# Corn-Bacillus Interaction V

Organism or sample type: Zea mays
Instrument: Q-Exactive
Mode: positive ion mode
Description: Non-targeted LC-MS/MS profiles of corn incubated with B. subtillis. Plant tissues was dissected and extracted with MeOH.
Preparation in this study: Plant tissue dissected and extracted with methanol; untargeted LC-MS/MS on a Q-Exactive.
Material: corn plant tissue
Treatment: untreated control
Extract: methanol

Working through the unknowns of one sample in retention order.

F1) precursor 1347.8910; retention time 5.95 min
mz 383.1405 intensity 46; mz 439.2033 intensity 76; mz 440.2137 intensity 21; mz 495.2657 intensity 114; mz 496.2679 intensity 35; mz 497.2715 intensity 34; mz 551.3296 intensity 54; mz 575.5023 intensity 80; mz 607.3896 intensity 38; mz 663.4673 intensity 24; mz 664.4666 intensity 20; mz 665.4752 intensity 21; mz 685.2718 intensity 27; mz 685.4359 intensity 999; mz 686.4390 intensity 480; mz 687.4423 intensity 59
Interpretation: The ion is C84H126NaO8P2+. Another ion of the same compound would help confirm this. Much of the strong signal is not assigned to this ion.

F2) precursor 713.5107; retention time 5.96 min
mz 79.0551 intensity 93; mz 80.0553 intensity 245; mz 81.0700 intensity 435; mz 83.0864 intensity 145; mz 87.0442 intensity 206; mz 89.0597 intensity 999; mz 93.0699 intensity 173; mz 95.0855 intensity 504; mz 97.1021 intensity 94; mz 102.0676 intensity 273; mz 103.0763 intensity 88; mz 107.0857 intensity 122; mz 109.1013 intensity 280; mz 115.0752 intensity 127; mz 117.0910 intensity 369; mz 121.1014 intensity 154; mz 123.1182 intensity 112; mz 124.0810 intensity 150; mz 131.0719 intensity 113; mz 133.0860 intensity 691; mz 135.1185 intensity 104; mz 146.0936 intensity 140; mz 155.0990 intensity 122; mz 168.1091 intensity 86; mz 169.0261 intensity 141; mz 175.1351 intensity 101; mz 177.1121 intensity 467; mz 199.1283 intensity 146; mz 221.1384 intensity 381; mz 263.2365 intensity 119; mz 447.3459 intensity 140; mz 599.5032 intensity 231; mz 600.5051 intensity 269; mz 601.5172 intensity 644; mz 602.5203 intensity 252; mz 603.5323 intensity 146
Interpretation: Tentative composition C40H74O8P+. Another ion of the same compound would help confirm this. (p = 0.69).
Peak formulas, by exact mass: 79.0551 C6H7+ | 81.0700 C6H9+ | 83.0864 C6H11+ | 87.0442 C4H7O2+ | 93.0699 C7H9+ | 95.0855 C7H11+ | 97.1021 C7H13+ | 103.0763 C5H11O2+ | 107.0857 C8H11+ | 109.1013 C8H13+ | 115.0752 C6H11O2+ | 117.0910 C6H13O2+ | 121.1014 C9H13+ | 169.0261 C4H10O5P+ | 263.2365 C18H31O+ | 447.3459 C28H47O4+ | 599.5032 C39H67O4+ | 601.5172 C39H69O4+ | 603.5323 C39H71O4+

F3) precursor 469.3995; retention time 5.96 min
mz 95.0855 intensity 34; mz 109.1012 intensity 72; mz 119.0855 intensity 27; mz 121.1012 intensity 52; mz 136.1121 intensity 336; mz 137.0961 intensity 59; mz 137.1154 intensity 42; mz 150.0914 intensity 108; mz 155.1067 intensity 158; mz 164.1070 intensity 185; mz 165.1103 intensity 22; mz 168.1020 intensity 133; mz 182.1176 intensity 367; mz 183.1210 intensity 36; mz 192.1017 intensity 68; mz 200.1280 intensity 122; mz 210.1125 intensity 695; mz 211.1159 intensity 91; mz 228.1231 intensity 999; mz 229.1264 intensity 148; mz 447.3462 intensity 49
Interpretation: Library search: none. Tentative formulas, best first: C27H53N2O4+ (score 0.31, explains 83%). By mass alone: 164.1070 C10H14NO+, 150.0914 C9H12NO+, 137.0961 C9H13O+, 136.1121 C9H14N+, 121.1012 C9H13+, 109.1012 C8H13+.

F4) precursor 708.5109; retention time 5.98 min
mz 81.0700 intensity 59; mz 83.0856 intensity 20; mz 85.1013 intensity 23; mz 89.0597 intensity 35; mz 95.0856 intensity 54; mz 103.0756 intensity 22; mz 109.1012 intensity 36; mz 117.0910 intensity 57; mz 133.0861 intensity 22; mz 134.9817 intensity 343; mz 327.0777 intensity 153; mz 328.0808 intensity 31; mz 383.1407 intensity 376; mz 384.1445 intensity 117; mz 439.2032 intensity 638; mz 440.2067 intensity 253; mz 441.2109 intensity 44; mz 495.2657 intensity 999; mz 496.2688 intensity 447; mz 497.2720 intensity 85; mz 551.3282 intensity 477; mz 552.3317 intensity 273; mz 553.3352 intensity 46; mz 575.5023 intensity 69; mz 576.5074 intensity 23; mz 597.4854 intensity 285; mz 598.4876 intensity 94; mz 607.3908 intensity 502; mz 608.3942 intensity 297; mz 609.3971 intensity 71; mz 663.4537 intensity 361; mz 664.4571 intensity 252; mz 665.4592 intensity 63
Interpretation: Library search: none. Tentative formulas, best first: C37H76NO7P2+ (score 0.29, explains 80%). Losses from the precursor: C2H7N to 663.4537. By mass alone: 95.0856 C7H11+, 81.0700 C6H9+.

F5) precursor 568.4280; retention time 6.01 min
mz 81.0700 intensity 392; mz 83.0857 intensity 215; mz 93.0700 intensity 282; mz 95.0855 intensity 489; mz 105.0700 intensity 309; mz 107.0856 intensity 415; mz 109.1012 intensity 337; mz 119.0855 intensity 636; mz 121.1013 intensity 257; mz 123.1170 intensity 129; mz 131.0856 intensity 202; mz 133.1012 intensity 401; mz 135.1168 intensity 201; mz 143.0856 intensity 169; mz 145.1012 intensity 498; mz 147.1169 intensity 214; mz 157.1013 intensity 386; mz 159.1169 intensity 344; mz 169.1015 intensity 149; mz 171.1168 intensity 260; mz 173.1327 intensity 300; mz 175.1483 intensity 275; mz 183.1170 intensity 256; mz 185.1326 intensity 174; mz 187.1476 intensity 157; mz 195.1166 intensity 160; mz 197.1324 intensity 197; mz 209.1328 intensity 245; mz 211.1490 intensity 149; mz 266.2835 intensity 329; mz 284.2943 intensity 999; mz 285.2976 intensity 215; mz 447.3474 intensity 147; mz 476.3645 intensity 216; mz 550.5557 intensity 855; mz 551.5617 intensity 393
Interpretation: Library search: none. No formula scored well. By mass alone: 173.1327 C13H17+, 171.1168 C13H15+, 169.1015 C13H13+, 159.1169 C12H15+, 157.1013 C12H13+, 147.1169 C11H15+, 145.1012 C11H13+, 143.0856 C11H11+, 135.1168 C10H15+, 133.1012 C10H13+, 131.0856 C10H11+, 123.1170 C9H15+, 121.1013 C9H13+, 119.0855 C9H11+, 109.1012 C8H13+, 107.0856 C8H11+, 105.0700 C8H9+, 95.0855 C7H11+, 93.0700 C7H9+, 83.0857 C6H11+, 81.0700 C6H9+.

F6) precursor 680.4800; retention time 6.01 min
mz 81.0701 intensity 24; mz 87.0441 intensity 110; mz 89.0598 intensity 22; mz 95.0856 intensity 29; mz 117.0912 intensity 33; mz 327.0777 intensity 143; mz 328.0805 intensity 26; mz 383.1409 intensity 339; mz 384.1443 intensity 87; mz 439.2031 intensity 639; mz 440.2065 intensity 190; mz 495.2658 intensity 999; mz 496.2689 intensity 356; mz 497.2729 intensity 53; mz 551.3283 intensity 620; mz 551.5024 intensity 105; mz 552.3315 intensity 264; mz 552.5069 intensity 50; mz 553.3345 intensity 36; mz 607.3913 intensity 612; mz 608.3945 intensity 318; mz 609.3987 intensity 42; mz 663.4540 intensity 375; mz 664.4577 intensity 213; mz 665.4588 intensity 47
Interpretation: [M+NH4]+ of C42H63O4P, probably Tris(2,4-di-tert-butylphenyl)phosphate, CC(C)(C)c1ccc(OP(=O)(Oc2ccc(C(C)(C)C)cc2C(C)(C)C)Oc2ccc(C(C)(C)C)cc2C(C)(C)C)c(C(C)(C)C)c1. Class: Organic phosphoric acids and derivatives. (p = 0.84).
Peak formulas, by exact mass: 327.0777 C18H16O4P+ | 383.1409 C22H24O4P+ | 439.2031 C26H32O4P+ | 495.2658 C30H40O4P+ | 551.3283 C34H48O4P+ | 607.3913 C38H56O4P+ (C4H11N lost) | 663.4540 C42H64O4P+ (NH3 lost)
Ranked candidates for C42H63O4P [M+NH4]+: Tris(2,4-di-tert-butylphenyl)phosphate, CC(C)(C)c1ccc(OP(=O)(Oc2ccc(C(C)(C)C)cc2C(C)(C)C)Oc2ccc(C(C)(C)C)cc2C(C)(C)C)c(C(C)(C)C)c1: 0.84 | something else: 0.16

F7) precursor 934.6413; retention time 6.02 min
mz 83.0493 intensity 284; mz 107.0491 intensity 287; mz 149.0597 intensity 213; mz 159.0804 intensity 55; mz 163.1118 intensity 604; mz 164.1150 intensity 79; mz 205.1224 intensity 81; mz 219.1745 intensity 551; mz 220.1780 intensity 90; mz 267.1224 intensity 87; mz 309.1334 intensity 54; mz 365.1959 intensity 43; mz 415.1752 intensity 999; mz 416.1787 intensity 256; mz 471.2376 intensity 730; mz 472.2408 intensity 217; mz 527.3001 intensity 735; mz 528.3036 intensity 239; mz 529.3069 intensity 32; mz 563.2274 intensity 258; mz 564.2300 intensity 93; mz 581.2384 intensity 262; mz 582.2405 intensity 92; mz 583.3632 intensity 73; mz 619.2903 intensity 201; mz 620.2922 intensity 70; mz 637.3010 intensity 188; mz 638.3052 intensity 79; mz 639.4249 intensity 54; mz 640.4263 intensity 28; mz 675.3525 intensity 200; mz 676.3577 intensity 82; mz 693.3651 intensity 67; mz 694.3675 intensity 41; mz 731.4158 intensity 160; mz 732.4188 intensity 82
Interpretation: [M+NH4]+ of C56H84O10, probably CC(C)(C)c1cc(CCC(=O)OCC(CO)(COC(=O)CCc2cc(C(C)(C)C)c(O)c(C(C)(C)C)c2)COC(=O)CCc2cc(C(C)(C)C)c(O)c(C(C)(C)C)c2)cc(C(C)(C)C)c1O. (p = 0.75).
Peak formulas, by exact mass: 83.0493 C5H7O+ | 107.0491 C7H7O+ hydroxybenzyl | 149.0597 C9H9O2+ | 159.0804 C11H11O+ | 163.1118 C11H15O+ | 205.1224 C13H17O2+ | 219.1745 C15H23O+ from *Cc1cc(C(C)(C)C)c(O)c(C(C)(C)C)c1 | 267.1224 C14H19O5+ | 309.1334 C16H21O6+ | 365.1959 C20H29O6+ | 415.1752 C23H27O7+ | 471.2376 C27H35O7+ | 527.3001 C31H43O7+ | 581.2384 C32H37O10+ | 583.3632 C35H51O7+ | 637.3010 C36H45O10+ | 639.4249 C39H59O7+ | 693.3651 C40H53O10+
Ranked candidates for C56H84O10 [M+NH4]+: CC(C)(C)c1cc(CCC(=O)OCC(CO)(COC(=O)CCc2cc(C(C)(C)C)c(O)c(C(C)(C)C)c2)COC(=O)CCc2cc(C(C)(C)C)c(O)c(C(C)(C)C)c2)cc(C(C)(C)C)c1O: 0.75 | something else: 0.25

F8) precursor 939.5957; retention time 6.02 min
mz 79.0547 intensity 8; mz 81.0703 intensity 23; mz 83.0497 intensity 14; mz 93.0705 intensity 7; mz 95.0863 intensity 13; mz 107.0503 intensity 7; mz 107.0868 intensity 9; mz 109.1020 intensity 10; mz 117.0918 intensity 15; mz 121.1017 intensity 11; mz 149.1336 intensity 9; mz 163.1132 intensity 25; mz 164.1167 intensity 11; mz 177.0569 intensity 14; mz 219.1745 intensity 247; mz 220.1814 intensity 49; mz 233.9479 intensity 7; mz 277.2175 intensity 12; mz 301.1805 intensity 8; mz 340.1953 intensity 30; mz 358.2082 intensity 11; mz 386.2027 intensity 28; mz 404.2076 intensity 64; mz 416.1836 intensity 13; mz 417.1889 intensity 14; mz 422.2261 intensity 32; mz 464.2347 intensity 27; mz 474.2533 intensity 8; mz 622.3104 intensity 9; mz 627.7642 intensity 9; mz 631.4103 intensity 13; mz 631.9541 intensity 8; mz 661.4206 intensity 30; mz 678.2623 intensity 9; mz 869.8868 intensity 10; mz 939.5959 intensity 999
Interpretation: Tentative composition C56H84NaO10+. (p = 0.62).
Peak formulas, by exact mass: 81.0703 C6H9+ | 83.0497 C5H7O+ | 95.0863 C7H11+ | 109.1020 C8H13+ | 117.0918 C6H13O2+ | 121.1017 C9H13+ | 219.1745 C15H23O+ | 220.1814 C15H24O+• | 277.2175 C18H29O2+ | 631.4103 C42H56NaO3+ | 661.4206 C43H58NaO4+ | 939.5959 C56H84NaO10+ (precursor)
Ranked candidates for C56H84O10 [M+Na]+: CC(C)(C)c1cc(CCC(=O)OCC(CO)(COC(=O)CCc2cc(C(C)(C)C)c(O)c(C(C)(C)C)c2)COC(=O)CCc2cc(C(C)(C)C)c(O)c(C(C)(C)C)c2)cc(C(C)(C)C)c1O: 0.34 | something else: 0.66

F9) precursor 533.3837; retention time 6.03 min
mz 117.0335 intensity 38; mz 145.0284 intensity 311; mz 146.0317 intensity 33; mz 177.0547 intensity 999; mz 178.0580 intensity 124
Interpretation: Likely COc1cc(C=CC(=O)OCCCCCCCCCCCCCCCCCCCCCC(=O)O)ccc1O or a close isomer (C32H52O6, [M+H]+). Class: Cinnamic acids and derivatives. (p = 0.71).
Peak formulas, by exact mass: 145.0284 C9H5O2+ | 177.0547 C10H9O3+
Ranked candidates for C32H52O6 [M+H]+: COc1cc(C=CC(=O)OCCCCCCCCCCCCCCCCCCCCCC(=O)O)ccc1O: 0.71 | something else: 0.29

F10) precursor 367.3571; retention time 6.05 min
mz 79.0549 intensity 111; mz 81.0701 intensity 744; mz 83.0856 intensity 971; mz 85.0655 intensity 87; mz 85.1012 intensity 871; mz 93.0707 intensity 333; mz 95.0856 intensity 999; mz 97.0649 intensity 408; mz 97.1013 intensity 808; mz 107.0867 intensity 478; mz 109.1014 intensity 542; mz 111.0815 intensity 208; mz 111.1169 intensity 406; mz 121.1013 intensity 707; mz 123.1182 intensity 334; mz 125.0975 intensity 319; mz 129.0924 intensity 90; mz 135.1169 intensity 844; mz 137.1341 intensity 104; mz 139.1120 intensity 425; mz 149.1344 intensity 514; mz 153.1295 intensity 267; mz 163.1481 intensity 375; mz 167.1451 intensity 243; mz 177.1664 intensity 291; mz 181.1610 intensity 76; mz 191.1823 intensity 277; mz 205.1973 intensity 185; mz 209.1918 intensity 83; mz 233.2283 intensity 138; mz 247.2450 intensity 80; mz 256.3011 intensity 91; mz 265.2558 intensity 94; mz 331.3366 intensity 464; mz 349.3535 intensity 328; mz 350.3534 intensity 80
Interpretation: Tentatively the lipid FA 24:1 (C24H46O2, [M+H]+). (p = 0.54).
Peak formulas, by exact mass: 79.0549 C6H7+ | 81.0701 C6H9+ | 83.0856 C6H11+ | 85.0655 C5H9O+ | 85.1012 C6H13+ | 93.0707 C7H9+ | 95.0856 C7H11+ | 97.0649 C6H9O+ | 97.1013 C7H13+ | 109.1014 C8H13+ | 111.1169 C8H15+ | 121.1013 C9H13+ | 135.1169 C10H15+ | 139.1120 C9H15O+ | 163.1481 C12H19+ | 331.3366 C24H43+ (2 H2O lost)

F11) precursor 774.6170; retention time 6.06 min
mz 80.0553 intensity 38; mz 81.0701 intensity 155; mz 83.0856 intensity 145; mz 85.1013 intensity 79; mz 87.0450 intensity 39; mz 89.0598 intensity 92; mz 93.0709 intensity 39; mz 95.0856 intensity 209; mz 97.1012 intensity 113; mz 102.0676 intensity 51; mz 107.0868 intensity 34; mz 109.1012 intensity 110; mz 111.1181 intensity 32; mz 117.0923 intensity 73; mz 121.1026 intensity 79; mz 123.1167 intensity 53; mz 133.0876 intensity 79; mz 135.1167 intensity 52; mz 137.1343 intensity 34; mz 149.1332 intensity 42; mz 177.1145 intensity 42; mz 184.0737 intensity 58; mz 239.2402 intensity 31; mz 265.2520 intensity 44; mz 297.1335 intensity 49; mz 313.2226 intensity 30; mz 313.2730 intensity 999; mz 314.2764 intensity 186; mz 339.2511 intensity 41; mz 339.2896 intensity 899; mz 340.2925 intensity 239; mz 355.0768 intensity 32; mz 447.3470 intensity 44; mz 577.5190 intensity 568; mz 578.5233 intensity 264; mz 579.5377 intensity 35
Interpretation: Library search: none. No formula scored well. By mass alone: 135.1167 C10H15+, 123.1167 C9H15+, 109.1012 C8H13+, 97.1012 C7H13+, 95.0856 C7H11+, 89.0598 C4H9O2+, 85.1013 C6H13+, 83.0856 C6H11+, 81.0701 C6H9+.

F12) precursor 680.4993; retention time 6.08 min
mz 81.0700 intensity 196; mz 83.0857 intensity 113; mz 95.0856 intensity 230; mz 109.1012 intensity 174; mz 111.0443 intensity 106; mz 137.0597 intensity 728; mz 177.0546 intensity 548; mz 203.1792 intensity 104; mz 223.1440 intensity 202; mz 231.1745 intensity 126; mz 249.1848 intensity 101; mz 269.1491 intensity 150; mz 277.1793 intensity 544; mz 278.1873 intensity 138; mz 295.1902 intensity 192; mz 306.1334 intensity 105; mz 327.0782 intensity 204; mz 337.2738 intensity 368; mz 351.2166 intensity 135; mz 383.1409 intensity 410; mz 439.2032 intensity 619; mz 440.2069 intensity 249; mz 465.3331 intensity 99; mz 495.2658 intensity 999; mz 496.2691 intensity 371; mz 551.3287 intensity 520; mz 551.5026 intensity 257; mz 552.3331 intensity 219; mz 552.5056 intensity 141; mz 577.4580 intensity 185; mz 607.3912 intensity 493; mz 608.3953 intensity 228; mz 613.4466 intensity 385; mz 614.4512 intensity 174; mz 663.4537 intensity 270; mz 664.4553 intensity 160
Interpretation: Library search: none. No formula scored well. By mass alone: 111.0443 C6H7O2+, 109.1012 C8H13+, 95.0856 C7H11+, 83.0857 C6H11+, 81.0700 C6H9+.

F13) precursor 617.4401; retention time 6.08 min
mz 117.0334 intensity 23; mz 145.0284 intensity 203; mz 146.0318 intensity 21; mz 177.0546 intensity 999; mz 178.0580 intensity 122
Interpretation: [M+H]+ of C37H60O7; a weak lead is COc1cc(C=CC(=O)OCC2COC(=O)CCCCCCCCCCCCCCCCCCCCCCCO2)ccc1O or something close to it. (p = 0.51).
Peak formulas, by exact mass: 145.0284 C9H5O2+ | 177.0546 C10H9O3+
Ranked candidates: COc1cc(C=CC(=O)OCC2COC(=O)CCCCCCCCCCCCCCCCCCCCCCCO2)ccc1O as [M+H]+: 0.32 | COc1cc(C=CC(=O)OCCCCCCCCCCCCCCCCCCCCCCCC(=O)OCC(O)CO)ccc1O as [M+H-H2O]+: 0.09 | something else: 0.59

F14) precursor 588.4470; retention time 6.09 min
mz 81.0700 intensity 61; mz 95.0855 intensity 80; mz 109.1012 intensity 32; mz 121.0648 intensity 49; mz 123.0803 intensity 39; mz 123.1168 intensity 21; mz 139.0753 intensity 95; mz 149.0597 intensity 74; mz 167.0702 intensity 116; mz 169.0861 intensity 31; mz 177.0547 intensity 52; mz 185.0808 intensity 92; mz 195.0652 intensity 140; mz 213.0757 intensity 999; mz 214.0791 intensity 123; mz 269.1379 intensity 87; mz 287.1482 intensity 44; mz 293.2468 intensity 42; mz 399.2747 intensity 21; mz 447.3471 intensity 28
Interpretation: Likely formula C32H58O8 ([M+NH4]+, ion C32H62NO8+). Class: Carboxylic acids and derivatives. (p = 0.87).
Peak formulas, by exact mass: 81.0700 C6H9+ | 95.0855 C7H11+ | 121.0648 C8H9O+ | 139.0753 C8H11O2+ | 149.0597 C9H9O2+ | 167.0702 C9H11O3+ | 177.0547 C10H9O3+ | 185.0808 C9H13O4+ | 195.0652 C10H11O4+ | 213.0757 C10H13O5+ | 269.1379 C14H21O5+ | 287.1482 C14H23O6+ | 293.2468 C19H33O2+
Ranked candidates for C32H58O8 [M+NH4]+: tris(2-ethylhexyl) 2-acetyloxypropane-1,2,3-tricarboxylate, CCCCC(CC)COC(=O)CC(CC(=O)OCC(CC)CCCC)(OC(C)=O)C(=O)OCC(CC)CCCC: 0.27 | something else: 0.73

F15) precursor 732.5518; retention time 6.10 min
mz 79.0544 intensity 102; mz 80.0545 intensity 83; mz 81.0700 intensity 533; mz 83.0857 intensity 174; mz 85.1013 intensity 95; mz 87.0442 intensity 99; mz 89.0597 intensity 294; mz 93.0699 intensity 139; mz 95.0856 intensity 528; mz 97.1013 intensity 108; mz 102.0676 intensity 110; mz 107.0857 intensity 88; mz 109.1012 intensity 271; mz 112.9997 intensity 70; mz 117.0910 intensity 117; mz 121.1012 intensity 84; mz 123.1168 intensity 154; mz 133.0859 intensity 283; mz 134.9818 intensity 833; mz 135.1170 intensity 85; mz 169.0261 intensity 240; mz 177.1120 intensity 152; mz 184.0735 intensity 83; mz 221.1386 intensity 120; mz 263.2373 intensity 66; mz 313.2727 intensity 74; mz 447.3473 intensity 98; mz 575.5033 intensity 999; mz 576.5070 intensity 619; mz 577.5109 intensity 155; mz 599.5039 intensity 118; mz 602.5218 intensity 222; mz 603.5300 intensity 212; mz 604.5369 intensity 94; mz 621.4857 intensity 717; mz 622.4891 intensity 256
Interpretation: Tentative composition C40H79NO8P+. (p = 0.76).
Peak formulas, by exact mass: 79.0544 C6H7+ | 81.0700 C6H9+ | 83.0857 C6H11+ | 85.1013 C6H13+ | 87.0442 C4H7O2+ | 93.0699 C7H9+ | 95.0856 C7H11+ | 97.1013 C7H13+ | 107.0857 C8H11+ | 109.1012 C8H13+ | 112.9997 CH6O4P+ | 117.0910 C6H13O2+ | 121.1012 C9H13+ | 123.1168 C9H15+ | 135.1170 C10H15+ | 169.0261 C4H10O5P+ | 184.0735 C5H15NO4P+ | 263.2373 C18H31O+ | 313.2727 C19H37O3+ | 575.5033 C37H67O4+ | 599.5039 C39H67O4+ | 621.4857 C34H70O7P+
